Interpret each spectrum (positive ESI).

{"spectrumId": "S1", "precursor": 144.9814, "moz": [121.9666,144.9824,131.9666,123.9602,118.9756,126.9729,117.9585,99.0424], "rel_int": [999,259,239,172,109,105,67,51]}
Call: Likely inorganic or metal-containing ion. RT = 8.3 min

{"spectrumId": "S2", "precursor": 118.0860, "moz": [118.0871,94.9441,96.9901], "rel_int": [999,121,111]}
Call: Tentative composition C5H12NO2+. A better scan would help confirm this. RT = 8.4 min

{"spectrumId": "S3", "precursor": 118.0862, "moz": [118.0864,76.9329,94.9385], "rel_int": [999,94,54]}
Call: Tentative composition C5H12NO2+. A better scan would help confirm this. RT = 8.4 min

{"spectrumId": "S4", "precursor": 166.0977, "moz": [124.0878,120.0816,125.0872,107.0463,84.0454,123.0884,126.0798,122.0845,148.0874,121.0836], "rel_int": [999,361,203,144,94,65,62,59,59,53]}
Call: Tentative formulas, best first: C8H12N3O+, score 0.81. Top candidate: [M+H]+ of C8H11N3O. Assuming C8H12N3O+: main product ions: 148.0874 C8H10N3+, 124.0878 C6H10N3+, 84.0454 C4H6NO+. Mass differences fit C2H2O to 124.0878. RT = 8.6 min

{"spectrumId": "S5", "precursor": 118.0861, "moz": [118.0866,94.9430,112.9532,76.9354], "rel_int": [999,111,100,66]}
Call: Composition C5H12NO2+; not identified further. A better scan would help confirm this. RT = 8.7 min

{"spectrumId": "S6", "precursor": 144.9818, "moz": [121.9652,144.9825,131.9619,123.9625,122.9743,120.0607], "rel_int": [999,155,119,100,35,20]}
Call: Likely inorganic or metal-containing ion. RT = 8.8 min

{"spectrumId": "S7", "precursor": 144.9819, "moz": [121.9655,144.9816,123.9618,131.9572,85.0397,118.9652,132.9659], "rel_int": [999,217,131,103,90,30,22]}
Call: Likely inorganic or metal-containing ion. RT = 8.9 min

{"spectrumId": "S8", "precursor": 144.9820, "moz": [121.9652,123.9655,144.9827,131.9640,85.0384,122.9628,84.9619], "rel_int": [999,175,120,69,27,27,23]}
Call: Likely inorganic or metal-containing ion. RT = 8.9 min

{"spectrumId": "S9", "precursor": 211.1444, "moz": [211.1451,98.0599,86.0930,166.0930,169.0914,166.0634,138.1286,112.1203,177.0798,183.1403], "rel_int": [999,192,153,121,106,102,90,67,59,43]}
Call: C11H19N2O2+; most likely C11H18N2O2 as [M+H]+. No structure assigned. RT = 8.9 min

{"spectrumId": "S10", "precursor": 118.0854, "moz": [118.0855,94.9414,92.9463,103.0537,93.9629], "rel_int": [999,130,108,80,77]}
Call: Tentative composition C5H12NO2+. RT = 8.9 min

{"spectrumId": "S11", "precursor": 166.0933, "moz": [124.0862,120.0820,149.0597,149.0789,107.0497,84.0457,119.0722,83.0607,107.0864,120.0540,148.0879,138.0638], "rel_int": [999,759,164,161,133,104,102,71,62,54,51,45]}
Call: Unknown. RT = 9.1 min

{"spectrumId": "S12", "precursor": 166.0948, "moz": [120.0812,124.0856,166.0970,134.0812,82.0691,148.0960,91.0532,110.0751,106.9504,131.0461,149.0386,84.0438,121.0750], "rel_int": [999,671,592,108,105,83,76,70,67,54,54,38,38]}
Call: Small ions: 134.0812 C5H12NO3+. RT = 9.1 min

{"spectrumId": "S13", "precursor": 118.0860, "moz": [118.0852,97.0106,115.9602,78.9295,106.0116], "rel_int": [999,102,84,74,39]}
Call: Tentative composition C5H12NO2+. RT = 9.1 min

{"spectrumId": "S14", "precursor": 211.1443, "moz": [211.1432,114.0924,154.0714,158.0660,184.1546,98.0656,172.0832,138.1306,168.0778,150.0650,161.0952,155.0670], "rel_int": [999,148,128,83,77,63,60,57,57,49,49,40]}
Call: [M+H]+ of C11H18N2O2; a weak lead is Cyclo(proline-leucine), CC(C)CC1NC(=O)C2CCCN2C1=O or something close to it. RT = 9.3 min

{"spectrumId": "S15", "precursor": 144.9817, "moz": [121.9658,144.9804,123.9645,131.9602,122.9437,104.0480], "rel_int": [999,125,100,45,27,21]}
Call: Likely inorganic or metal-containing ion. RT = 9.4 min

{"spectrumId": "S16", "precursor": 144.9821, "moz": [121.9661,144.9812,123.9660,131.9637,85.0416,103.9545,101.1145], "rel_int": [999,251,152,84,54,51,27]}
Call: Likely inorganic or metal-containing ion. RT = 9.4 min

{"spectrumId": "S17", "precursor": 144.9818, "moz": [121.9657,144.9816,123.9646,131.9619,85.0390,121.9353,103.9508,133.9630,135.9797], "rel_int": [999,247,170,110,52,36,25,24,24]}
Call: Likely inorganic or metal-containing ion. RT = 9.4 min

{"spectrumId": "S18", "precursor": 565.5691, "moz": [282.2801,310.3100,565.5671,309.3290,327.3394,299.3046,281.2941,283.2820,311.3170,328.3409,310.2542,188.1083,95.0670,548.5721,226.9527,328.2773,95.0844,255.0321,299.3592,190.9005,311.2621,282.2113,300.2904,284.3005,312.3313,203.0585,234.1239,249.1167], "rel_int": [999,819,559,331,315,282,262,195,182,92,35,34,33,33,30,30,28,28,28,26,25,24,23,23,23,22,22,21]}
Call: Likely N-[2-(hexadecanoylamino)ethyl]octadecanamide, CCCCCCCCCCCCCCCCCC(=O)NCCNC(=O)CCCCCCCCCCCCCCC or a close isomer (C36H72N2O2, [M+H]+). RT = 9.5 min.
Assigned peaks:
- m/z 281.2941 C18H37N2+
- m/z 282.2801 C18H36NO+
- m/z 299.3046 C18H39N2O+
- m/z 309.3290 C20H41N2+
- m/z 310.3100 C20H40NO+
- m/z 327.3394 C20H43N2O+
- m/z 565.5671 precursor
Structure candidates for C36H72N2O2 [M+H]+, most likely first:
- N-[2-(hexadecanoylamino)ethyl]octadecanamide, CCCCCCCCCCCCCCCCCC(=O)NCCNC(=O)CCCCCCCCCCCCCCC: 72%
- other: 28%

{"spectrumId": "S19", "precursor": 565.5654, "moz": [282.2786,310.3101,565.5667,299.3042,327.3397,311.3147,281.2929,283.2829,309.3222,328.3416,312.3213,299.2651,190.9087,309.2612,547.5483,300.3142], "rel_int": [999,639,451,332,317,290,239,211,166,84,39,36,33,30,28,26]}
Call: Likely N-[2-(hexadecanoylamino)ethyl]octadecanamide, CCCCCCCCCCCCCCCCCC(=O)NCCNC(=O)CCCCCCCCCCCCCCC or a close isomer (C36H72N2O2, [M+H]+). Likely class: Fatty Acyls. RT = 9.5 min.
Assigned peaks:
- m/z 281.2929 C18H37N2+
- m/z 282.2786 C18H36NO+
- m/z 299.3042 C18H39N2O+
- m/z 310.3101 C20H40NO+
- m/z 327.3397 C20H43N2O+
- m/z 565.5667 precursor
Structure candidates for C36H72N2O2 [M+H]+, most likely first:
- N-[2-(hexadecanoylamino)ethyl]octadecanamide, CCCCCCCCCCCCCCCCCC(=O)NCCNC(=O)CCCCCCCCCCCCCCC: 73%
- other: 27%

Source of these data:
Source given for the study: Escherichia coli
MS platform: maXis 4G
This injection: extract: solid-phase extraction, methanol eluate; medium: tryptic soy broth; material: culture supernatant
Dataset: AMG Bloom Attack
Accession: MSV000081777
